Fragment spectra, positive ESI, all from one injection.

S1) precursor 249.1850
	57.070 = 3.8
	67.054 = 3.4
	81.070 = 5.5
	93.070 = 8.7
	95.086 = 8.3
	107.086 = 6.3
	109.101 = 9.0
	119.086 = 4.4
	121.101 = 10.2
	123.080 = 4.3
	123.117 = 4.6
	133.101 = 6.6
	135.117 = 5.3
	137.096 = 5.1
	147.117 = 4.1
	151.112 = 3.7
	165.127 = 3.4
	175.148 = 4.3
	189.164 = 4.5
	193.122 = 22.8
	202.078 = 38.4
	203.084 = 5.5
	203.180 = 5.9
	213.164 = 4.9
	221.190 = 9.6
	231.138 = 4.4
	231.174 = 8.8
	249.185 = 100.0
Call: Ion formula C16H25O2+; adduct and structure open. Estimated probability 1.00. Observed at 590 s.
Peaks: 57.070 C4H9+ loss of C12H16O2; 67.054 C5H7+ loss of C11H18O2; 81.070 C6H9+ loss of C10H16O2; 93.070 C7H9+ loss of C9H16O2; 95.086 C7H11+ loss of C9H14O2; 107.086 C8H11+ loss of C8H14O2; 109.101 C8H13+ loss of C8H12O2; 119.086 C9H11+ loss of C7H14O2; 123.117 C9H15+ loss of C7H10O2; 133.101 C10H13+ loss of C6H12O2; 135.117 C10H15+ loss of C6H10O2; 137.096 C9H13O+ loss of C7H12O; 147.117 C11H15+ loss of C5H10O2; 151.112 C10H15O+ loss of C6H10O; 165.127 C11H17O+ loss of C5H8O; 175.148 C13H19+ loss of C3H6O2; 189.164 C14H21+ loss of C2H4O2; 193.122 C12H17O2+ loss of C4H8; 203.180 C15H23+ loss of CH2O2; 213.164 C16H21+ loss of 2 H2O; 221.190 C15H25O+ loss of CO; 231.174 C16H23O+ loss of H2O; 249.185 precursor

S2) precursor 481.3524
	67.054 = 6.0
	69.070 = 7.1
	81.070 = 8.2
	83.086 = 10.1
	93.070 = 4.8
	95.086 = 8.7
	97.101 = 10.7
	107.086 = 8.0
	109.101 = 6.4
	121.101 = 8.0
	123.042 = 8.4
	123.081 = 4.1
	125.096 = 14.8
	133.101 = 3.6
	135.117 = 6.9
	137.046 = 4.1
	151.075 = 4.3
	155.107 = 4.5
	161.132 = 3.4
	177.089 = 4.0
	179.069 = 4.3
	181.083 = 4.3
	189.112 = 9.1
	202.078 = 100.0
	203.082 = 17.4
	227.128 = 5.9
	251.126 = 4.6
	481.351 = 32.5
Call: Ion formula probably C28H49O6+. This scan alone may not settle the call. Observed at 592 s.

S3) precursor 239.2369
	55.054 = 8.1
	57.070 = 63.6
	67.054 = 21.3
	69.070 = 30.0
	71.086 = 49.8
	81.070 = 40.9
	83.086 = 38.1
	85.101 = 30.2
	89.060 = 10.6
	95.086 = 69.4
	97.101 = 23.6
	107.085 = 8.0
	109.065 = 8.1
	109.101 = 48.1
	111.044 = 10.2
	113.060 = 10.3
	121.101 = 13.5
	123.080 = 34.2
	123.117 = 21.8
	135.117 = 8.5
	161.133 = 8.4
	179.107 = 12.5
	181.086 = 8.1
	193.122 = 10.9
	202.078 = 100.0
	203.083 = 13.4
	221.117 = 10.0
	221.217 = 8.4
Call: Likely formula C16H30O ([M+H]+, ion C16H31O+). Estimated probability 0.87. Observed at 595 s.
Peaks: 55.054 C4H7+ loss of C12H24O; 57.070 C4H9+ loss of C12H22O; 67.054 C5H7+ loss of C11H24O; 69.070 C5H9+ loss of C11H22O; 71.086 C5H11+ loss of C11H20O; 81.070 C6H9+ loss of C10H22O; 83.086 C6H11+ loss of C10H20O; 85.101 C6H13+ loss of C10H18O; 95.086 C7H11+ loss of C9H20O; 97.101 C7H13+ loss of C9H18O; 107.085 C8H11+ loss of C8H20O; 109.101 C8H13+ loss of C8H18O; 123.117 C9H15+ loss of C7H16O

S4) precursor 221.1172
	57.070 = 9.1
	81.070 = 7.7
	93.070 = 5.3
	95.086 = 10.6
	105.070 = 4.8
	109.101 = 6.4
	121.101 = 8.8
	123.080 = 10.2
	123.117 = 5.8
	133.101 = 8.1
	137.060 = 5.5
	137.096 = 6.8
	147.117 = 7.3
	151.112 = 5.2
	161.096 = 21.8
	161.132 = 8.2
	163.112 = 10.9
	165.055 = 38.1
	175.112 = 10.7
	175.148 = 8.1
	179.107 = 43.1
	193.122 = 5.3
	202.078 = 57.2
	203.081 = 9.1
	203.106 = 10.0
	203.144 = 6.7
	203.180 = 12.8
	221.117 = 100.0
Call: Likely formula C13H16O3 ([M+H]+, ion C13H17O3+). Estimated probability 0.71. Observed at 596 s.
Peaks: 57.070 C4H9+ loss of C9H8O3; 81.070 C6H9+ loss of C7H8O3; 93.070 C7H9+ loss of C6H8O3; 95.086 C7H11+ loss of C6H6O3; 105.070 C8H9+ loss of C5H8O3; 109.101 C8H13+ loss of C5H4O3; 123.117 C9H15+ loss of C4H2O3; 133.101 C10H13+ loss of C3H4O3; 137.060 C8H9O2+ loss of C5H8O; 137.096 C9H13O+ loss of C4H4O2; 147.117 C11H15+ loss of C2H2O3; 151.112 C10H15O+ loss of C3H2O2; 161.096 C11H13O+ loss of C2H4O2; 163.112 C11H15O+ loss of C2H2O2; 165.055 C9H9O3+ loss of C4H8; 175.112 C12H15O+ loss of CH2O2; 179.107 C11H15O2+ loss of C2H2O; 193.122 C12H17O2+ loss of CO; 203.106 C13H15O2+ loss of H2O; 221.117 precursor

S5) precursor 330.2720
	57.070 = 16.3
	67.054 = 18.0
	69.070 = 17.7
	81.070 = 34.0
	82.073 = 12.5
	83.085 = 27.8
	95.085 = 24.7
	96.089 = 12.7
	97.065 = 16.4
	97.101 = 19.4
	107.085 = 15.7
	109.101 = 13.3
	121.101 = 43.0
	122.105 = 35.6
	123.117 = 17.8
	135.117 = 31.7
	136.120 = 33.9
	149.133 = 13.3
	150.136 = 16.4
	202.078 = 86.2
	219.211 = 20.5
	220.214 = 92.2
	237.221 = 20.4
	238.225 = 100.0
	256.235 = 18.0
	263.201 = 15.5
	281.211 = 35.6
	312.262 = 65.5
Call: Ion formula C19H37O4+; adduct and structure open. What was isolated is the M+1 isotope of that ion. Observed at 596 s.

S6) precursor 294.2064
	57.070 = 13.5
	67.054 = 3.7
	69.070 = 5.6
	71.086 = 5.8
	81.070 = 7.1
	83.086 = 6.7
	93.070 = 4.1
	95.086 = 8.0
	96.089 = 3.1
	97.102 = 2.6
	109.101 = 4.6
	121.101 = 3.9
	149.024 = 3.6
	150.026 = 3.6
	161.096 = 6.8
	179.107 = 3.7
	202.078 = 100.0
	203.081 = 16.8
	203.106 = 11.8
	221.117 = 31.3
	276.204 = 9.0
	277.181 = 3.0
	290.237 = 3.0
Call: Likely formula C17H24O3 ([M+NH4]+, ion C17H28NO3+). Some main peaks are unassigned, so the spectrum may be mixed. Observed at 596 s.

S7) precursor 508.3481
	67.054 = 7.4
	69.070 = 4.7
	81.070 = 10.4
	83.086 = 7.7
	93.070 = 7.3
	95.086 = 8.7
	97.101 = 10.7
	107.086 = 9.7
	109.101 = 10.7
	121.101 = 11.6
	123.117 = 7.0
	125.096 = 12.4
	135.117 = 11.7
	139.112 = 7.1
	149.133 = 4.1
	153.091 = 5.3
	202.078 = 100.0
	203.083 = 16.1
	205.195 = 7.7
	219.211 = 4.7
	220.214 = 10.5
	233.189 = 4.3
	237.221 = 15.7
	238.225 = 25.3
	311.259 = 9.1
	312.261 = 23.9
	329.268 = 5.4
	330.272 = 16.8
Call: By mass alone: 153.091 C9H13O2+, 139.112 C9H15O+, 135.117 C10H15+, 125.096 C8H13O+, 123.117 C9H15+, 109.101 C8H13+, 107.086 C8H11+, 97.101 C7H13+, 95.086 C7H11+, 93.070 C7H9+, 83.086 C6H11+, 81.070 C6H9+, 67.054 C5H7+. Formula: undetermined. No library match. Observed at 596 s.

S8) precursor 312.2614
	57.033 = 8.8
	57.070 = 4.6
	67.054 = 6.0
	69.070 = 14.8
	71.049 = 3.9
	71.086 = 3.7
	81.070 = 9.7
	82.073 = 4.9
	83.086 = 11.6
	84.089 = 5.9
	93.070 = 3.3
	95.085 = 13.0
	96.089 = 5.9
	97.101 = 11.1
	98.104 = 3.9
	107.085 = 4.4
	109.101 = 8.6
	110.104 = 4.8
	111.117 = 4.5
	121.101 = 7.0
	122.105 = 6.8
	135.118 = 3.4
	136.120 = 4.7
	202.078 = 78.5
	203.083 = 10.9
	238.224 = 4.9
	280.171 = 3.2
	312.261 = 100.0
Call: Ion formula C19H35O3+; adduct and structure open. What was isolated is the M+1 isotope of that ion. Observed at 596 s.

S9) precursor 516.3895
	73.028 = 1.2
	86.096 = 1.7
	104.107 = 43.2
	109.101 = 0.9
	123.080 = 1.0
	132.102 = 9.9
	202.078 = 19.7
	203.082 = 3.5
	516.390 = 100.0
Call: Tentatively LDGCC 18:1, CCCCCCCCC=CCCCCCCCC(=O)OCC(O)COC(OCC[N+](C)(C)C)C(=O)[O-] or a related isomer (C28H53NO7, [M+H]+). This scan alone may not settle the call. Estimated probability 0.59. Observed at 599 s.
Chance of each structure for C28H53NO7 [M+H]+: LDGCC 18:1, CCCCCCCCC=CCCCCCCCC(=O)OCC(O)COC(OCC[N+](C)(C)C)C(=O)[O-]: 0.59; other: 0.41
Peaks: 104.107 C5H14NO+; 132.102 C6H14NO2+; 516.390 precursor

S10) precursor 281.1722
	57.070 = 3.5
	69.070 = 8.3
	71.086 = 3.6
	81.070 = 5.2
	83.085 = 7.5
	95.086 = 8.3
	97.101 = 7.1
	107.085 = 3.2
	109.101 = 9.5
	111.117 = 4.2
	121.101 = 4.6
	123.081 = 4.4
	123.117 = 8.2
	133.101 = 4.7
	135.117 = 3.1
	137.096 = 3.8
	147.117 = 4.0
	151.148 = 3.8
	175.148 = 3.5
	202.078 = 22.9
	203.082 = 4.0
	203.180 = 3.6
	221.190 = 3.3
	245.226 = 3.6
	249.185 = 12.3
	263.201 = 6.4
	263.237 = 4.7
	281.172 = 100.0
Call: Ion formula probably C14H26NaO4+. This scan alone may not settle the call. Estimated probability 0.76. Observed at 600 s.
Peaks: 57.070 C4H9+; 69.070 C5H9+; 71.086 C5H11+; 81.070 C6H9+; 83.085 C6H11+ loss of C8H15NaO4; 95.086 C7H11+ loss of C7H15NaO4; 97.101 C7H13+ loss of C7H13NaO4; 107.085 C8H11+ loss of C6H15NaO4; 109.101 C8H13+ loss of C6H13NaO4; 111.117 C8H15+ loss of C6H11NaO4; 123.117 C9H15+ loss of C5H11NaO4; 133.101 C10H13+ loss of C4H13NaO4; 135.117 C10H15+ loss of C4H11NaO4; 137.096 C9H13O+ loss of C5H13NaO3; 147.117 C11H15+ loss of C3H11NaO4; 151.148 C11H19+ loss of C3H7NaO4; 175.148 C13H19+ loss of CH7NaO4; 281.172 precursor

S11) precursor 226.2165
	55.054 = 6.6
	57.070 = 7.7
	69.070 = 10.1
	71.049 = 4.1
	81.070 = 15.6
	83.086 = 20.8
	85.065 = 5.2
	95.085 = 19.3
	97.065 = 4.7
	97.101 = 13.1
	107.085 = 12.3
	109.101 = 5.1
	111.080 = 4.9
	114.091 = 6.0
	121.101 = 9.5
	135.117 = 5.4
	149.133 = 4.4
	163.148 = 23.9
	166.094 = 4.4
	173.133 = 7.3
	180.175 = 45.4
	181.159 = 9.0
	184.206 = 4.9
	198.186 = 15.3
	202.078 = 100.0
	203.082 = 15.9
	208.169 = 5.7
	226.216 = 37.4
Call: Likely formula C14H27NO ([M+H]+, ion C14H28NO+). Estimated probability 0.94. Observed at 602 s.
Peaks: 55.054 C4H7+ loss of C10H21NO; 57.070 C4H9+ loss of C10H19NO; 69.070 C5H9+ loss of C9H19NO; 71.049 C4H7O+ loss of C10H21N; 81.070 C6H9+ loss of C8H19NO; 83.086 C6H11+ loss of C8H17NO; 85.065 C5H9O+ loss of C9H19N; 95.085 C7H11+ loss of C7H17NO; 97.065 C6H9O+ loss of C8H19N; 97.101 C7H13+ loss of C7H15NO; 107.085 C8H11+ loss of C6H17NO; 109.101 C8H13+ loss of C6H15NO; 111.080 C7H11O+ loss of C7H17N; 114.091 C6H12NO+ loss of C8H16; 149.133 C11H17+ loss of C3H11NO; 163.148 C12H19+ loss of C2H9NO; 180.175 C12H22N+ loss of C2H6O; 181.159 C12H21O+ loss of C2H7N; 184.206 C12H26N+ loss of C2H2O; 198.186 C12H24NO+ loss of C2H4; 226.216 precursor

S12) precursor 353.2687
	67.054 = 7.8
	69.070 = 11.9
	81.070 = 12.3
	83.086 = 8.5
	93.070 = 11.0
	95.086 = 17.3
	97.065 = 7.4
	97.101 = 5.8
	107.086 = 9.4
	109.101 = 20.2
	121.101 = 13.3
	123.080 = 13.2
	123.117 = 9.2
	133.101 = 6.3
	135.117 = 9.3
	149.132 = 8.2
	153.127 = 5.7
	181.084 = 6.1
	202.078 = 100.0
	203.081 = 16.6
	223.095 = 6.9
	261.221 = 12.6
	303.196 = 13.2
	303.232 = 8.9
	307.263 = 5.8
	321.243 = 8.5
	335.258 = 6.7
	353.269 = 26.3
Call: Likely formula C21H36O4 ([M+H]+, ion C21H37O4+). Observed at 602 s.

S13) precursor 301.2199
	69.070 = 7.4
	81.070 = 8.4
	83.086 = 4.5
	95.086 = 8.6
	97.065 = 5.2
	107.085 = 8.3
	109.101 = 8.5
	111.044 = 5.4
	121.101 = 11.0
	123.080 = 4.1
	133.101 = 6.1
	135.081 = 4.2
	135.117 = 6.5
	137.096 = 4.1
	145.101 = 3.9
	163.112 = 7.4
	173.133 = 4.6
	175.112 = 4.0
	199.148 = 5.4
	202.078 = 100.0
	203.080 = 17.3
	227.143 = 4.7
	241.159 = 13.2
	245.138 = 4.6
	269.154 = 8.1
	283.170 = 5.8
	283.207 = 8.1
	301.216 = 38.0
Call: By mass alone: 109.101 C8H13+, 97.065 C6H9O+, 95.086 C7H11+, 81.070 C6H9+, 69.070 C5H9+. Formula: undetermined. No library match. Observed at 602 s.

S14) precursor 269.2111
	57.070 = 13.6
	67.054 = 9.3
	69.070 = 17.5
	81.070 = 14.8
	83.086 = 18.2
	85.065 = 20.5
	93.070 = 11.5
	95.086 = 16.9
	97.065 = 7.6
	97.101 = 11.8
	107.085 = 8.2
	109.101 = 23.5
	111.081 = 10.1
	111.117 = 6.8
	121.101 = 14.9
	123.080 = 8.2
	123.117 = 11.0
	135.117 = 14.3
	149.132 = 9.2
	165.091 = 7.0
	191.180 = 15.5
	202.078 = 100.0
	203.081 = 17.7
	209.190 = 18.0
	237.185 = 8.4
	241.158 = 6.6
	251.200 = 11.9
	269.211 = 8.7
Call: Ion formula C16H29O3+; adduct and structure open. Estimated probability 0.98. Observed at 604 s.
Peaks: 57.070 C4H9+; 67.054 C5H7+; 69.070 C5H9+; 81.070 C6H9+ loss of C10H20O3; 83.086 C6H11+ loss of C10H18O3; 85.065 C5H9O+ loss of C11H20O2; 93.070 C7H9+ loss of C9H20O3; 95.086 C7H11+ loss of C9H18O3; 97.065 C6H9O+ loss of C10H20O2; 97.101 C7H13+ loss of C9H16O3; 107.085 C8H11+ loss of C8H18O3; 109.101 C8H13+ loss of C8H16O3; 111.081 C7H11O+ loss of C9H18O2; 111.117 C8H15+ loss of C8H14O3; 123.117 C9H15+ loss of C7H14O3; 135.117 C10H15+ loss of C6H14O3; 149.132 C11H17+ loss of C5H12O3; 191.180 C14H23+ loss of C2H6O3; 209.190 C14H25O+ loss of C2H4O2; 237.185 C15H25O2+ loss of CH4O; 251.200 C16H27O2+ loss of H2O; 269.211 precursor

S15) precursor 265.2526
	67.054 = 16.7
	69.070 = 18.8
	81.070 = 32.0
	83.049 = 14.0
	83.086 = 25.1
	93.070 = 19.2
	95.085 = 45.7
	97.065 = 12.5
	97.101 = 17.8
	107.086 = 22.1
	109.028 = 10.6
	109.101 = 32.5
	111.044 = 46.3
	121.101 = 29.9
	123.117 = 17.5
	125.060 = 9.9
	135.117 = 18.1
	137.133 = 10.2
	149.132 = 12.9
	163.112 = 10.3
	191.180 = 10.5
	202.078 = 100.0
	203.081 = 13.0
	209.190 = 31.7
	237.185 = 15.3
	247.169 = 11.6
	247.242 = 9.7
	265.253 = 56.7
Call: Ion formula C18H33O+; adduct and structure open. Estimated probability 1.00. Observed at 605 s.
Chance of each structure for C18H32O [M+H]+: C#CC(O)C=CCCCCCCCCCCCCC (in silico): 0.05; other: 0.95
Peaks: 67.054 C5H7+ loss of C13H26O; 69.070 C5H9+ loss of C13H24O; 81.070 C6H9+ loss of C12H24O; 83.049 C5H7O+ loss of C13H26; 83.086 C6H11+ loss of C12H22O; 93.070 C7H9+ loss of C11H24O; 95.085 C7H11+ loss of C11H22O; 97.065 C6H9O+ loss of C12H24; 97.101 C7H13+ loss of C11H20O; 107.086 C8H11+ loss of C10H22O; 109.101 C8H13+ loss of C10H20O; 123.117 C9H15+ loss of C9H18O; 135.117 C10H15+ loss of C8H18O; 137.133 C10H17+ loss of C8H16O; 149.132 C11H17+ loss of C7H16O; 191.180 C14H23+ loss of C4H10O; 209.190 C14H25O+ loss of C4H8; 247.242 C18H31+ loss of H2O; 265.253 precursor

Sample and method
Listed for the study as a whole: Synechococcus, environmental samples
Mass spectrometer: Orbitrap Exploris 480
Material: DOM extract with high algal extract (45 ug)
Method: Pos mode, MS2, Orbitrap Exploris 480, C18
Title: DOM Interlab Ring Trial LCMS - Lab 26
Keywords: LCMS, DOM, Algal, Interlab
MassIVE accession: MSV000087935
